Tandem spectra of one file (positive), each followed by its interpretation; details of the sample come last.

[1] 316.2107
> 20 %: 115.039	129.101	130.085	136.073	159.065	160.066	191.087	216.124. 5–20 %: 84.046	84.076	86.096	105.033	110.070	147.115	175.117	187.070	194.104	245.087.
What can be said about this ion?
Ion formula probably C16H30NO5+. Much of the strong signal is not assigned to this ion. Eluted at 1.7 min.

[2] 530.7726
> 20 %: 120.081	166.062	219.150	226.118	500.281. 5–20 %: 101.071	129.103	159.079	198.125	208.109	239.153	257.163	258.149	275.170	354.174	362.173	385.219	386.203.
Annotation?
By mass alone: 120.081 C8H10N+, 101.071 C4H9N2O+. Eluted at 1.7 min.

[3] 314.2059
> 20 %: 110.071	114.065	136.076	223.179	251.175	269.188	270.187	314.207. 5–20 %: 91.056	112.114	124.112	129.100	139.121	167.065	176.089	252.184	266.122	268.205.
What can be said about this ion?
Ion formula probably C15H28N3O4+. The call may need more than this one scan. Eluted at 1.5 min.

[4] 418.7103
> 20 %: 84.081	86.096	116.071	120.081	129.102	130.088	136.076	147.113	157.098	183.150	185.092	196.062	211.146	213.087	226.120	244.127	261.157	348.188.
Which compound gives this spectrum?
By mass alone: 147.113 C6H15N2O2+, 120.081 C8H10N+, 116.071 C5H10NO2+, 86.096 C5H12N+, 84.081 C5H10N+. Eluted at 1.7 min.

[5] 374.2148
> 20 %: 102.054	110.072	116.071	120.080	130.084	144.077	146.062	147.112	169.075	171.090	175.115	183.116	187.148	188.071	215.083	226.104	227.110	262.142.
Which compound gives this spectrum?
By mass alone: 147.112 C6H15N2O2+, 116.071 C5H10NO2+. Eluted at 1.7 min.

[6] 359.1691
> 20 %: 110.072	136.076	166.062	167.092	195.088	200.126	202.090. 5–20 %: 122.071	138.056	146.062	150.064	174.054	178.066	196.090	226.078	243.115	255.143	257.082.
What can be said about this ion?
By mass alone: 138.056 C7H8NO2+, 122.071 C6H8N3+. Eluted at 1.6 min.

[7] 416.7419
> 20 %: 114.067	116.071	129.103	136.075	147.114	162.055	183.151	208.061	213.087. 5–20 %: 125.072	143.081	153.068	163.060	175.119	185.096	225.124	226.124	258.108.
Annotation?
By mass alone: 143.081 C6H11N2O2+, 129.103 C6H13N2O+, 125.072 C6H9N2O+, 116.071 C5H10NO2+. Eluted at 1.7 min.

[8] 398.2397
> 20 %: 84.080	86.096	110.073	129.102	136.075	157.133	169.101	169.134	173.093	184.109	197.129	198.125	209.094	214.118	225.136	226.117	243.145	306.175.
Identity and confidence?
By mass alone: 169.134 C9H17N2O+, 169.101 C13H13+, 86.096 C5H12N+, 84.080 C5H10N+. Formula candidates: C18H32N5O5+ (score 0.08, explains 96%). Eluted at 1.7 min.

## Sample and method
Source: Mus musculus
Mass spectrometer: impact
Sample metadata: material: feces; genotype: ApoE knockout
Dataset: ApoE-Knockout Mice Hypoxia Antibiotics
Accession: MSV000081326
